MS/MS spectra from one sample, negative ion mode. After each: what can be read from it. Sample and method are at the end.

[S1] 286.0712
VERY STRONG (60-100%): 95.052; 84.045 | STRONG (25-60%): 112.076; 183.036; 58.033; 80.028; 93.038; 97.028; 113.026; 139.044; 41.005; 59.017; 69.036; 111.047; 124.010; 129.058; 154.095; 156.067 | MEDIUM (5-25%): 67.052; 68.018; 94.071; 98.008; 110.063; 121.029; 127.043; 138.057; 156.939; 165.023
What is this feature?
Fragments with one fitting formula: 113.026 C5H5O3-, 111.047 C6H7O2-, 110.063 C6H8NO-, 69.036 C4H5O-, 41.005 C2HO-. Commonly read as 113.026 (hexuronic acid or hexose fragment), though other structures fit. Elutes at 7.1 min.

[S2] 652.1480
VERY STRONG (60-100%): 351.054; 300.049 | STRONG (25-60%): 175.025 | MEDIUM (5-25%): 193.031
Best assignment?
Tentative formulas, best first: C28H30NO17- (score 0.55, explains 97%); C39H27NO7P- (score 0.22, explains 100%); C32H30NO12S- (score 0.09, explains 97%). The first would be C28H31NO17 as [M-H]-. Elutes at 7.1 min.

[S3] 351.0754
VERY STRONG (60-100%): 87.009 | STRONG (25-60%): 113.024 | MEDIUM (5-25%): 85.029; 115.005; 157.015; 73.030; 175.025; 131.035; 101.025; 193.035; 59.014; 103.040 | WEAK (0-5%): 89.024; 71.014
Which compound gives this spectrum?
Fragments with one fitting formula: 115.005 C4H3O4-, 103.040 C4H7O3-, 87.009 C3H3O3-, 73.030 C3H5O2-, 59.014 C2H3O2-. Tentative formulas, best first: C13H21O7P2- (score 0.57, explains 100%); C14H15N4O5S- (score 0.27, explains 100%); C13H19O9S- (score 0.13, explains 100%). The first would be C13H22O7P2 as [M-H]-. Elutes at 7.1 min.

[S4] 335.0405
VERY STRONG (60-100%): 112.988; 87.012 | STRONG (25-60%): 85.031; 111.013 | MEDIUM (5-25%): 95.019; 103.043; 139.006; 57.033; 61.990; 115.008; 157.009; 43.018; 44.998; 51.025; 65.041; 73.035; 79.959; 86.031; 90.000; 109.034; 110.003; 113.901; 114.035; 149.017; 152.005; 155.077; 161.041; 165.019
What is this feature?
Fragments with one fitting formula: 85.031 C4H5O2-, 65.041 C5H5-, 51.025 C4H3-, 43.018 C2H3O-. Elutes at 7.1 min.

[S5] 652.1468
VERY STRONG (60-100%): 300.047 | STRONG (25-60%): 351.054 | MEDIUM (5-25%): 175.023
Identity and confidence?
Tentative formulas, best first: C32H30NO12S- (score 0.17, explains 94%). Elutes at 7.1 min.

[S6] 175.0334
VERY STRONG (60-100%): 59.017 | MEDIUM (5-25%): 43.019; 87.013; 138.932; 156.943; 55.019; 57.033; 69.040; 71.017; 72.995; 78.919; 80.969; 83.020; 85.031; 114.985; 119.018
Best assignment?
Unknown. Elutes at 7.1 min.

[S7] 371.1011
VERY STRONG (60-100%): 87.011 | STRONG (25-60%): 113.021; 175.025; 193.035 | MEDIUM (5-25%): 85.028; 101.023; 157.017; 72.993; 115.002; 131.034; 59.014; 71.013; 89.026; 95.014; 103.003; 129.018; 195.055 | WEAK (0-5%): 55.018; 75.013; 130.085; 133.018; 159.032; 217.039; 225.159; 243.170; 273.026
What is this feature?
Fragments with one fitting formula: 103.003 C3H3O4-, 87.011 C3H3O3-, 72.993 C2HO3-, 71.013 C3H3O2-, 59.014 C2H3O2-. Elutes at 7.2 min.

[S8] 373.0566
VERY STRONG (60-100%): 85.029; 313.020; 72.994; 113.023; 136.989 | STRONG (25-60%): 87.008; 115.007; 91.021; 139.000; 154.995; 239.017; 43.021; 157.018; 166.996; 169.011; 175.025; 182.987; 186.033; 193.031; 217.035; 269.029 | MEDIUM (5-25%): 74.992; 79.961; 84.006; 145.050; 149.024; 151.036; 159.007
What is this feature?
Fragments with one fitting formula: 87.008 C3H3O3-, 72.994 C2HO3-. Elutes at 7.2 min.

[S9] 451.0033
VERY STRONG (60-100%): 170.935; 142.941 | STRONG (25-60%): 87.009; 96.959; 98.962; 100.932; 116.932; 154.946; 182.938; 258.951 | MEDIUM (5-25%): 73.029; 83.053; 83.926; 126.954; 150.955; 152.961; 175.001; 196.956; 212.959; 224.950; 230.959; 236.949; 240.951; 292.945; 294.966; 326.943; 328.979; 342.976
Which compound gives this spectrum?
Fragments with one fitting formula: 87.009 C3H3O3-, 73.029 C3H5O2-. Elutes at 7.2 min.

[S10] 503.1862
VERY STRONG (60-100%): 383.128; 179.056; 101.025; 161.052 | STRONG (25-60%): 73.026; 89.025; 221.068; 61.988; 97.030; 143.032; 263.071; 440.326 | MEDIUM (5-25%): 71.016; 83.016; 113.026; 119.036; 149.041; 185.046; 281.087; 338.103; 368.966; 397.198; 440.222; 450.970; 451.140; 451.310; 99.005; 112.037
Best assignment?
Fragments with one fitting formula: 113.026 C5H5O3-, 89.025 C3H5O3-, 83.016 C4H3O2-, 71.016 C3H3O2-. Commonly read as 113.026 (hexuronic acid or hexose fragment), 89.025 (lactate), though other structures fit. Elutes at 7.2 min.

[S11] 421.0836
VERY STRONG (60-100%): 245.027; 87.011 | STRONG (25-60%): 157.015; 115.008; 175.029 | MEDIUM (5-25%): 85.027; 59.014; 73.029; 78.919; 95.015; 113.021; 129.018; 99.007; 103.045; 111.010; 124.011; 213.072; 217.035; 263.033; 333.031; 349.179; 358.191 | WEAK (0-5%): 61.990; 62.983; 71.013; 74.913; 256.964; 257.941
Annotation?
Fragments with one fitting formula: 111.010 C5H3O3-, 95.015 C5H3O2-, 87.011 C3H3O3-, 73.029 C3H5O2-, 59.014 C2H3O2-. Elutes at 7.2 min.

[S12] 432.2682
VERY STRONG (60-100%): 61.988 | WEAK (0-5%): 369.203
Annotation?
Tentative formulas, best first: C20H38N3O7- (score 0.11, explains 58%). Elutes at 7.2 min.

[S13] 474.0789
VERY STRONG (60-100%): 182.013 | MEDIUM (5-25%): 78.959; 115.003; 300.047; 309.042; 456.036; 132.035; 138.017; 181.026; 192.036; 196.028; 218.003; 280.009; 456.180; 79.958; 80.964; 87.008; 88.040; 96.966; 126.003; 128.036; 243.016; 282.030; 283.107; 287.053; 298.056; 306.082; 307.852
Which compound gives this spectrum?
Fragments with one fitting formula: 115.003 C4H3O4-, 88.040 C3H6NO2-, 87.008 C3H3O3-. Elutes at 7.2 min.

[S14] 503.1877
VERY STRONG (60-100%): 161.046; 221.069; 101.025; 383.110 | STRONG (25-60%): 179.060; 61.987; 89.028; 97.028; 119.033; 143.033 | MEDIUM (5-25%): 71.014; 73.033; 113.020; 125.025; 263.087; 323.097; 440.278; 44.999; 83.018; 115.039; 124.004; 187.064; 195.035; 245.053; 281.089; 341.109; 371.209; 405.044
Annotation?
Fragments with one fitting formula: 71.014 C3H3O2-. Elutes at 7.2 min.

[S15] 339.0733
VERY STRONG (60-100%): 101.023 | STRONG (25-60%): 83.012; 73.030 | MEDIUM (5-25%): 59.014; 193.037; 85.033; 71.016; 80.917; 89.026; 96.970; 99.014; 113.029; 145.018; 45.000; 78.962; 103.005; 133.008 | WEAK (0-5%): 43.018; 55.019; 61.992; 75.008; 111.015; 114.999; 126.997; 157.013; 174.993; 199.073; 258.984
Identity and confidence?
Fragments with one fitting formula: 103.005 C3H3O4-, 73.030 C3H5O2-, 71.016 C3H3O2-, 59.014 C2H3O2-. Elutes at 7.2 min.

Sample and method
Sample origin: Haliotis discus hannai
MS platform: ABI Sciex 5600 TripleTOF
Method: negative ion mode, HILIC
Acclimation: 30 °C for 62 days
Treatment: 31 °C acute heat for 3 hours
Material: hepatopancreas
Run details: heat exposure: group H exposure to 31°C for 3hours; chromatography: HILIC; Acquity UPLC BEH Amide (100 x 2.1mm, 1.7µm)
Study: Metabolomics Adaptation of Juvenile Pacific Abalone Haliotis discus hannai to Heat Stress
